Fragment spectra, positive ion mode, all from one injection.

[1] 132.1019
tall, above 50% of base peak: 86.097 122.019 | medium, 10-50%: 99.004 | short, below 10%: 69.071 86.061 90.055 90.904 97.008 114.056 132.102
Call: Ion C6H14NO2+, likely [M+H]+ of C6H13NO2; structure open. Much of the strong signal is not assigned to this ion. Retention time: 7.2 min.

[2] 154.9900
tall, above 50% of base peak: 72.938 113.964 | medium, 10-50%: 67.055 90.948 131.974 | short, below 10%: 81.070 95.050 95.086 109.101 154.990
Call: Likely inorganic or metal-containing ion. (p = 0.80). Retention time: 7.5 min.

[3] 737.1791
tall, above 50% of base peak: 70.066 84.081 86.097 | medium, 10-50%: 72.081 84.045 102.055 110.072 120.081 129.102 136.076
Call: Low-mass fragments fit 136.076 C8H10NO+, 120.081 C8H10N+, 110.072 C5H8N3+, 102.055 C4H8NO2+, 86.097 C5H12N+, 84.081 C5H10N+, 84.045 C4H6NO+, 72.081 C4H10N+, 70.066 C4H8N+. No confident formula. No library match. Retention time: 6.1 min.

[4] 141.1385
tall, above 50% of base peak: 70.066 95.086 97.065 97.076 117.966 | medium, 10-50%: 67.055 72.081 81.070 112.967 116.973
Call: The ion is C8H17N2+. Retention time: 7.0 min.

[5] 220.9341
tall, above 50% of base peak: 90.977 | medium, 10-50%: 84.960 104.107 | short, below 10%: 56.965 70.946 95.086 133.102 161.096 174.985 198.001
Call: Likely inorganic or metal-containing ion. This scan alone may not settle the call. (p = 0.78). Retention time: 6.3 min.

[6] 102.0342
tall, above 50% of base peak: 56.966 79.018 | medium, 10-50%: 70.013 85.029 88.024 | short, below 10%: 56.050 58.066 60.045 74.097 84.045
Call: No confident formula. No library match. Retention time: 7.2 min.

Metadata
Source: Golden Syrian hamster
MS platform: Q Exactive Plus
Sample metadata: health: infected with Leishmania donovani; material: gut; treatment: antibiotics; method: C8 column, positive mode, Q Exactive Plus
Project: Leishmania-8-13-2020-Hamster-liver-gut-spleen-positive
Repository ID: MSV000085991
